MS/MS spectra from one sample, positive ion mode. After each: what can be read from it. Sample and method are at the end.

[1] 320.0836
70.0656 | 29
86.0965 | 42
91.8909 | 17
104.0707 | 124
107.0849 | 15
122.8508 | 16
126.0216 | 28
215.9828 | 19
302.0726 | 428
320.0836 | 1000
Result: Mass differences fit H2O to 302.0726. By mass alone: 104.0707 C4H10NO2+, 86.0965 C5H12N+, 70.0656 C4H8N+. No formula scored well. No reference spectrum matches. Elutes at 1.7 min.

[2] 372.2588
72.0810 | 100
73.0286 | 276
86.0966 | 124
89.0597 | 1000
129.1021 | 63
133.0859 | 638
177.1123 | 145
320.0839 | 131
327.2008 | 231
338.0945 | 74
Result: Ion formula probably C16H38NO8+. This scan alone may not settle the call. Estimated probability 0.78. Elutes at 1.7 min.
Fragment ions: 72.0810: C4H10N+; 73.0286: C3H5O2+; 86.0966: C5H12N+; 89.0597: C4H9O2+; 133.0859: C6H13O3+; 177.1123: C8H17O4+ loss of C8H21NO4; 327.2008: C14H31O8+ loss of C2H7N

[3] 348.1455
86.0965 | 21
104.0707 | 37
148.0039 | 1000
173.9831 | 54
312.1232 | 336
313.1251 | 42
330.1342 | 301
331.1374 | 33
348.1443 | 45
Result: Ion C13H27NNaO6S+, likely [M+Na]+ of C13H27NO6S; structure open. This ion alone may not settle the call. Estimated probability 0.89. Elutes at 1.7 min.
Fragment ions: 173.9831: C3H5NNaO4S+ loss of C10H22O2; 330.1342: C13H25NNaO5S+ loss of H2O; 348.1443: C13H27NNaO6S+ precursor

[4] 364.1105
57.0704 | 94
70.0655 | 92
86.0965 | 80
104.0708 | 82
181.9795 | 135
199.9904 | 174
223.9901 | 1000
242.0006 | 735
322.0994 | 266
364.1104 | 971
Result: Mass differences fit C2H2O to 322.0994. By mass alone: 104.0708 C4H10NO2+, 86.0965 C5H12N+, 70.0655 C4H8N+, 57.0704 C4H9+. Candidate ion formulas, none certain: C22H19ClNO2+ (score 0.10, explains 92%). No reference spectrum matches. Elutes at 1.7 min.

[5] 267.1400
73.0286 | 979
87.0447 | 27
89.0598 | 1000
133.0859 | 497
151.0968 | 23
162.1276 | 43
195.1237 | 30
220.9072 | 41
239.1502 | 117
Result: By mass alone: 89.0598 C4H9O2+, 73.0286 C3H5O2+. Possible markers: 89.0598 (polyethylene glycol unit). No formula scored well. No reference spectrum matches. Elutes at 1.7 min.

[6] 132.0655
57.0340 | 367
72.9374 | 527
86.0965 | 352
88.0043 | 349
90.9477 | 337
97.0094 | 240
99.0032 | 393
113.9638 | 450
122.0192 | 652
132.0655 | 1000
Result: Ion formula probably C5H10NO3+. Some main peaks are unassigned, so the spectrum may be mixed. Elutes at 1.7 min.

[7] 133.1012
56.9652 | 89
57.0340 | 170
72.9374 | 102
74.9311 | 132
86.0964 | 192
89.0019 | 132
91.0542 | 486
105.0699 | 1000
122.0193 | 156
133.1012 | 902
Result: Mass differences fit C2H4 to 105.0699, C3H6 to 91.0542. By mass alone: 105.0699 C8H9+, 91.0542 C7H7+. Possible markers: 91.0542 (benzyl or tropylium). No formula scored well. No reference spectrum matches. Elutes at 1.8 min.

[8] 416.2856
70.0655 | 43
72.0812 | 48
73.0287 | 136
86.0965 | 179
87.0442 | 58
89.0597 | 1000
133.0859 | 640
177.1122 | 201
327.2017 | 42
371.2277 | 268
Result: Ion C18H42NO9+, likely [M+NH4]+ of C18H38O9; structure open. Likely class: Organooxygen compounds. Estimated probability 0.83. Elutes at 1.8 min.
Structure candidates for C18H38O9 [M+NH4]+, most likely first: 3,6,9,12,15,18,21,24-octaoxahexacosan-1-ol, CCOCCOCCOCCOCCOCCOCCOCCOCCO 41%; other 59%
Fragment ions: 73.0287: C3H5O2+; 87.0442: C4H7O2+; 89.0597: C4H9O2+; 133.0859: C6H13O3+; 177.1122: C8H17O4+; 327.2017: C14H31O8+ loss of C4H11NO; 371.2277: C16H35O9+ loss of C2H7N

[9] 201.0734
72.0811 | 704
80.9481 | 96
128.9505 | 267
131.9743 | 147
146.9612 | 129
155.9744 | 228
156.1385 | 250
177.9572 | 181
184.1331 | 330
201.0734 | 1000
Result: Likely inorganic or metal-containing ion. This scan alone may not settle the call. Estimated probability 0.78. Elutes at 1.8 min.

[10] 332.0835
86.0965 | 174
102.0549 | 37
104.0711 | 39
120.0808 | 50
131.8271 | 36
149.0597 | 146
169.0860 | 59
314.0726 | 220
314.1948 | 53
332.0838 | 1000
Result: Mass differences fit H2O to 314.0726. By mass alone: 120.0808 C8H10N+, 104.0711 C4H10NO2+, 102.0549 C4H8NO2+, 86.0965 C5H12N+. Possible markers: 120.0808 (phenylalanine immonium), 86.0965 (leucine or isoleucine immonium). No formula scored well. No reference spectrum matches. Elutes at 1.9 min.

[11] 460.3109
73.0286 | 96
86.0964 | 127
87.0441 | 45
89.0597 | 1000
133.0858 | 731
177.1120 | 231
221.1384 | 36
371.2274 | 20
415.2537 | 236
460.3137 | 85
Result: Tentatively PEG-10EO, CCOCCOCCOCCOCCOCCOCCOCCOCCOCCO (C20H42O10, [M+NH4]+). Estimated probability 0.54. Elutes at 1.9 min.
Structure candidates for C20H42O10 [M+NH4]+, most likely first: PEG-10EO, CCOCCOCCOCCOCCOCCOCCOCCOCCOCCO 54%; other 46%
Fragment ions: 73.0286: C3H5O2+; 87.0441: C4H7O2+; 89.0597: C4H9O2+; 133.0858: C6H13O3+; 177.1120: C8H17O4+; 415.2537: C18H39O10+ loss of C2H7N; 460.3137: C20H46NO10+ precursor

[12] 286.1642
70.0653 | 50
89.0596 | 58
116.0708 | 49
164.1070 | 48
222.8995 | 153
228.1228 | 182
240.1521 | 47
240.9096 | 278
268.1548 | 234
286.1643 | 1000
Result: Ion C14H24NO5+, likely [M+H]+ of C14H23NO5; structure open. This scan alone may not settle the call. Estimated probability 0.78. Elutes at 1.9 min.
Fragment ions: 70.0653: C4H8N+; 89.0596: C4H9O2+ loss of C10H15NO3; 116.0708: C5H10NO2+ loss of C9H14O3; 164.1070: C10H14NO+ loss of C4H10O4; 228.1228: C11H18NO4+ loss of C3H6O; 268.1548: C14H22NO4+ loss of H2O; 286.1643: C14H24NO5+ precursor

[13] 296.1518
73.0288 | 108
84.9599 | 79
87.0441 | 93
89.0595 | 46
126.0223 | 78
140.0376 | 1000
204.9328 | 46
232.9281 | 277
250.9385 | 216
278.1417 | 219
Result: Ion C12H26NO5S+, likely [M+H]+ of C12H25NO5S; structure open. This scan alone may not settle the call. Estimated probability 0.83. Elutes at 1.9 min.
Fragment ions: 73.0288: C3H5O2+; 87.0441: C4H7O2+; 89.0595: C4H9O2+; 126.0223: C2H8NO3S+ loss of C10H18O2; 140.0376: C3H10NO3S+ loss of C9H16O2; 278.1417: C12H24NO4S+ loss of H2O

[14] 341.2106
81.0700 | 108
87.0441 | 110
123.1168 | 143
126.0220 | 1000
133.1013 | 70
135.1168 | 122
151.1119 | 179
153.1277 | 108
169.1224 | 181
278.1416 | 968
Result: Ion formula probably C14H33N2O5S+. Estimated probability 0.68. Elutes at 2.0 min.
Fragment ions: 81.0700: C6H9+; 87.0441: C4H7O2+; 123.1168: C9H15+; 126.0220: C2H8NO3S+; 133.1013: C10H13+; 135.1168: C10H15+; 151.1119: C10H15O+ loss of C4H18N2O4S; 153.1277: C10H17O+ loss of C4H16N2O4S; 169.1224: C10H17O2+ loss of C4H16N2O3S; 278.1416: C12H24NO4S+ loss of C2H9NO

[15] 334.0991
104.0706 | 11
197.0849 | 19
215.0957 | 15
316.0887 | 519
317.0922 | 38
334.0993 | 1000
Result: Mass differences fit H2O to 316.0887. Candidate ion formulas, none certain: C16H14F2N3O3+ (score 0.77, explains 82%). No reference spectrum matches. Elutes at 2.0 min.

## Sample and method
Source given for the study: environmental samples
Acquired on: Q Exactive
Preparation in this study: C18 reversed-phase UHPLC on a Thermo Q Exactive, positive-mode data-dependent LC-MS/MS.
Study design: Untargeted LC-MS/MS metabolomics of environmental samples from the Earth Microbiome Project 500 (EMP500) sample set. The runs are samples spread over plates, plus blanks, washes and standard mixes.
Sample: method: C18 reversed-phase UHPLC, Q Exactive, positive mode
Study: EMP 500 Metabolomics
Accession: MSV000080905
